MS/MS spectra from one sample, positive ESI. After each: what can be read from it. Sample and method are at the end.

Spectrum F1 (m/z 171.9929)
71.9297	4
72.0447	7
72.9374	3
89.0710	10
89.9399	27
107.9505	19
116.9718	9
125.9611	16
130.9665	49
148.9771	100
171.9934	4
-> Reads as inorganic or metal-containing ion. (p = 0.80). It comes off at 6.5 min.

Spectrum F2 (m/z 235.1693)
57.0704	19	C4H9+
84.9595	4
93.0696	4	C7H9+
179.1063	24	C11H15O2+
188.9255	6
193.9305	18
211.9407	13
235.1693	100	C15H23O2+ (precursor)
-> Likely formula C15H22O2 ([M+H]+, ion C15H23O2+). (p = 0.81). It comes off at 6.3 min.
Possible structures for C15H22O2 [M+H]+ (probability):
3,5-Ditert-butyl-4-hydroxybenzaldehyde, CC(C)(C)c1cc(C=O)cc(C(C)(C)C)c1O: 21%
3,5-Di-tert-butylsalicylaldehyde, CC(C)(C)c1cc(C=O)c(O)c(C(C)(C)C)c1: 13%
3,5-Di-tert-butylbenzoic acid, CC(C)(C)c1cc(C(=O)O)cc(C(C)(C)C)c1: 6%
other: 60%

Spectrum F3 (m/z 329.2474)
67.0545	10	C5H7+
81.0700	15	C6H9+
91.0543	13	C7H7+
93.0698	13	C7H9+
95.0856	14	C7H11+
105.0700	12	C8H9+
107.0856	10	C8H11+
117.0699	29	C9H9+
119.0856	15	C9H11+
131.0855	33	C10H11+
133.1011	12	C10H13+
145.1012	25	C11H13+
159.1170	19	C12H15+
173.1326	22	C13H17+
187.1487	10	C14H19+
201.1637	11	C15H21+
311.2353	9
329.2474	100	C22H33O2+ (precursor)
-> Likely the lipid FA 22:5;O (C22H34O3, [M+H-H2O]+). (p = 0.84). It comes off at 6.4 min.

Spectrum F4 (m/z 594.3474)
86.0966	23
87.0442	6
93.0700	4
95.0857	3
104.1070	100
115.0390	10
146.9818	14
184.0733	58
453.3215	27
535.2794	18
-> Low-mass fragments fit 115.0390 C5H7O3+, 104.1070 C5H14NO+, 87.0442 C4H7O2+, 86.0966 C5H12N+. Often a marker: 104.1070 (choline); isomers are possible. It comes off at 6.5 min.

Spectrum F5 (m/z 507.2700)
57.0623	6
71.0857	8	C5H11+
72.0811	7
88.0394	100
97.1009	8	C7H13+
102.8982	6
104.1070	9
155.0104	31
176.9928	32	C3H7NaO5P+
195.0033	87	C3H9NaO6P+
239.1845	8
286.7713	7
312.2604	7
313.2733	33	C19H37O3+
354.8786	7
481.6653	8
507.2697	38	C22H45NaO9P+ (precursor)
-> The ion is C22H45NaO9P+. Class: Glycerophospholipids. This scan alone may not settle the call. (p = 0.95). It comes off at 6.5 min.

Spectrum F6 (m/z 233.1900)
57.0703	2	C4H9+
67.0549	2	C5H7+
81.0700	2	C6H9+
84.9597	9
107.0850	2	C8H11+
119.0854	2	C9H11+
131.0857	4	C10H11+
133.1007	3	C10H13+
145.1014	2	C11H13+
149.1318	2	C11H17+
173.1324	7	C13H17+
194.9101	2
197.1318	3
198.1092	2
212.9224	2
215.1425	3
217.1586	13	C15H21O+
233.1900	100	C16H25O+ (precursor)
-> Ion formula probably C16H25O+. (p = 0.85). It comes off at 6.5 min.

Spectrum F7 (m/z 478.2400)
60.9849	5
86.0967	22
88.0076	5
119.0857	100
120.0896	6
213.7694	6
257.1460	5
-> Low-mass fragments fit 119.0857 C9H11+, 86.0967 C5H12N+. Often a marker: 86.0967 (leucine or isoleucine immonium); isomers are possible. It comes off at 6.6 min.

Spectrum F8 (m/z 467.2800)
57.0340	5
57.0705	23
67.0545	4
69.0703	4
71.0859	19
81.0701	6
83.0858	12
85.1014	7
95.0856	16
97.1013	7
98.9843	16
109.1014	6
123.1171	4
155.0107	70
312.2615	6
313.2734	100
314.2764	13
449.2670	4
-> Low-mass fragments fit 109.1014 C8H13+, 97.1013 C7H13+, 95.0856 C7H11+, 85.1014 C6H13+, 83.0858 C6H11+, 81.0701 C6H9+, 71.0859 C5H11+, 57.0705 C4H9+, 57.0340 C3H5O+. It comes off at 6.4 min.

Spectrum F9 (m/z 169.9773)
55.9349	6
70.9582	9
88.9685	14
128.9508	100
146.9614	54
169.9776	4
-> Reads as inorganic or metal-containing ion. (p = 0.80). It comes off at 6.5 min.

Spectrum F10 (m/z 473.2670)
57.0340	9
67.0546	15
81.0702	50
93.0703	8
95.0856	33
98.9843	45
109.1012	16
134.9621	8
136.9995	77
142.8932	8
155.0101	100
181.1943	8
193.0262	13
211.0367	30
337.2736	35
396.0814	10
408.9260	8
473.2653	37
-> Low-mass fragments fit 109.1012 C8H13+, 95.0856 C7H11+, 93.0703 C7H9+, 81.0702 C6H9+, 67.0546 C5H7+, 57.0340 C3H5O+. Ranked ion formulas (unconfirmed): C24H42O7P+ (78% of fragment height). It comes off at 6.4 min.

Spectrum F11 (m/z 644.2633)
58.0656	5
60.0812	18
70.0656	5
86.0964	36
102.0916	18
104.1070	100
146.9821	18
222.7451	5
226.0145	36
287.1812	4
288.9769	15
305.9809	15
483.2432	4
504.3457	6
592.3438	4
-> Low-mass fragments fit 104.1070 C5H14NO+, 102.0916 C5H12NO+, 86.0964 C5H12N+, 70.0656 C4H8N+, 60.0812 C3H10N+, 58.0656 C3H8N+. Often a marker: 104.1070 (choline), 86.0964 (leucine or isoleucine immonium); isomers are possible. It comes off at 6.4 min.

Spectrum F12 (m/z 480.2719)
62.0605	3
86.0966	12	C5H12N+
88.0394	100	C3H6NO2+
95.0853	3
104.1070	21	C5H14NO+
124.9997	10	C2H6O4P+
155.0106	25	C3H8O5P+
181.0253	4	C5H10O5P+
184.0734	9	C5H15NO4P+
339.2899	17	C21H39O3+
393.2399	3
-> Ion formula probably C22H43NO8P+. (p = 0.59). It comes off at 6.5 min.

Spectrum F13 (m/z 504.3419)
71.0734	6
81.0699	6	C6H9+
86.0965	100	C5H12N+
87.1002	4
88.0393	33	C3H6NO2+
95.0857	5	C7H11+
97.1010	5	C7H13+
98.9838	5
104.1070	57	C5H14NO+
125.0001	21
155.0109	6
163.0155	30
176.9922	5	C3H7NaO5P+
184.0734	7
195.0024	13	C3H9NaO6P+
311.2594	5	C19H35O3+
445.2718	43
504.3457	77	C24H52NNaO6P+ (precursor)
-> Likely the lipid LPC O-16:0 (C24H52NO6P, [M+Na]+). This ion alone may not settle the call. (p = 0.78). It comes off at 6.4 min.

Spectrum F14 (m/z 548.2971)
60.0448	21	C2H6NO+
67.0546	23	C5H7+
69.0703	11	C5H9+
81.0700	29	C6H9+
88.0394	100	C3H6NO2+
93.0700	24	C7H9+
95.0855	20	C7H11+
98.9843	27	H4O4P+
105.0700	10	C8H9+
106.0499	67	C3H8NO3+
107.0855	14	C8H11+
109.1014	11	C8H13+
121.1014	15	C9H13+
155.0106	15	C3H8O5P+
173.0209	17	C3H10O6P+
184.0739	20	C5H15NO4P+
289.2531	19	C20H33O+
363.2894	72	C23H39O3+
-> A weak lead: LPS 20:3, C26H46NO9P, [M+H]+. (p = 0.51). It comes off at 6.4 min.

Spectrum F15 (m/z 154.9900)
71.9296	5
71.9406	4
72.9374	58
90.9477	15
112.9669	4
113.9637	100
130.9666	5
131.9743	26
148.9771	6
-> Reads as inorganic or metal-containing ion. (p = 0.80). It comes off at 6.5 min.

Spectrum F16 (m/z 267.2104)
57.0703	8	C4H9+
67.0546	6	C5H7+
81.0699	6	C6H9+
129.0699	9	C10H9+
131.0864	4	C10H11+
141.0697	23	C11H9+
155.0858	11	C12H11+
169.1018	17	C13H13+
183.1170	39	C14H15+
185.1328	5	C14H17+
192.9112	5
197.1328	22	C15H17+
199.1477	5	C15H19+
202.8960	13
211.1482	13	C16H19+
220.9060	24
225.1641	11	C17H21+
267.2106	100	C20H27+ (precursor)
-> Ion formula probably C20H27+. (p = 0.57). It comes off at 6.5 min.

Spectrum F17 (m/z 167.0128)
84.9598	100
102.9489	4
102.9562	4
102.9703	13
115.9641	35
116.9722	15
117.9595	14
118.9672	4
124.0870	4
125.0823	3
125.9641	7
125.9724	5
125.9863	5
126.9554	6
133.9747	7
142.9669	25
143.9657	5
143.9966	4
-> Reads as inorganic or metal-containing ion. (p = 0.80). It comes off at 6.4 min.

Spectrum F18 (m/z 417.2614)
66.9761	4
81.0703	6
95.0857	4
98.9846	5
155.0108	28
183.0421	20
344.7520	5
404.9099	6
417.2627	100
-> Low-mass fragments fit 95.0857 C7H11+, 81.0703 C6H9+. Ranked ion formulas (unconfirmed): C23H38NaO5+ (72% of fragment height). It comes off at 6.6 min.

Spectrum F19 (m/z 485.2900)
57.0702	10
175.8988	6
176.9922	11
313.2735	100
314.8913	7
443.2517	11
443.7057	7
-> Low-mass fragments fit 57.0702 C4H9+. Ranked ion formulas (unconfirmed): C29H41O6+ (47% of fragment height). It comes off at 6.5 min.

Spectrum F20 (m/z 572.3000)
60.0449	30	C2H6NO+
67.0545	29	C5H7+
79.0542	15	C6H7+
81.0700	29	C6H9+
88.0393	100	C3H6NO2+
91.0542	26	C7H7+
93.0700	41	C7H9+
95.0854	13	C7H11+
98.9842	50	H4O4P+
104.1069	65	C5H14NO+
105.0701	13	C8H9+
106.0500	86	C3H8NO3+
119.0856	14	C9H11+
131.0856	13	C10H11+
147.1162	12	C11H15+
155.0101	13	C3H8O5P+
184.0737	52	C5H15NO4P+
387.2883	36	C25H39O3+
-> A weak lead: LPS 22:5, C28H46NO9P, [M+H]+. (p = 0.64). It comes off at 6.6 min.

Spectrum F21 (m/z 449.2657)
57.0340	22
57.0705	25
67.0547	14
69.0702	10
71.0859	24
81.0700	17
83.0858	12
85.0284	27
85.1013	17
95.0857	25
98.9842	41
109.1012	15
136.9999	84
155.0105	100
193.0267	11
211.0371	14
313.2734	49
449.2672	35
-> Low-mass fragments fit 109.1012 C8H13+, 95.0857 C7H11+, 85.1013 C6H13+, 85.0284 C4H5O2+, 83.0858 C6H11+, 81.0700 C6H9+, 71.0859 C5H11+, 69.0702 C5H9+, 67.0547 C5H7+, 57.0705 C4H9+, 57.0340 C3H5O+. Ranked ion formulas (unconfirmed): C22H42O7P+ (98% of fragment height). It comes off at 6.5 min.

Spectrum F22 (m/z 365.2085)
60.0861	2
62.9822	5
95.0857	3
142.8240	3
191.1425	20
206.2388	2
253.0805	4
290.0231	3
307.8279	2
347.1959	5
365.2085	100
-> Ion formula probably C22H30NaO3+. This scan alone may not settle the call. It comes off at 6.6 min.

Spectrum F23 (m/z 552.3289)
57.0340	6	C3H5O+
64.9662	4
71.0859	6	C5H11+
81.0703	5	C6H9+
87.0442	48	C4H7O2+
88.0393	6	C3H6NO2+
95.0855	6	C7H11+
115.0391	54	C5H7O3+
189.0757	90	C8H13O5+
245.9404	5
266.2840	77	C18H36N+
364.2605	100	C18H39NO4P+
365.2619	5
411.3048	5
-> Ion formula probably C26H51NO9P+. (p = 0.58). It comes off at 6.5 min.

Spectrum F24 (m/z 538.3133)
57.0340	5	C3H5O+
69.0703	3
84.0809	5	C5H10N+
98.9845	4
101.0233	18	C4H5O3+
155.0103	4	C3H8O5P+
175.0603	20	C7H11O5+
266.2842	76	C18H36N+
266.3123	4
267.2877	9
293.2258	4
364.2612	100	C18H39NO4P+
365.2649	5
-> A weak lead: PE O-20:2;O2, C25H48NO9P, [M+H]+. (p = 0.75). It comes off at 6.5 min.

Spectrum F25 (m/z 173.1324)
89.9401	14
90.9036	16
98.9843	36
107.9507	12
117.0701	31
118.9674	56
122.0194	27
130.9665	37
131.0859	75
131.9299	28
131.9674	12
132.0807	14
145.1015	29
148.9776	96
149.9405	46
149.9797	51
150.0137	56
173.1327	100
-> The ion is C13H17+. This scan alone may not settle the call. Some main peaks are unassigned, so the spectrum may be mixed. It comes off at 6.6 min.

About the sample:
Sample origin: Mus musculus
Mass spectrometer: Q Exactive
Preparation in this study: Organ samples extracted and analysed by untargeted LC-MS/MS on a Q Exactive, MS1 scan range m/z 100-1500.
Sex: female
Material: lung
Project: ABX 3D Mouse Plates 22-28
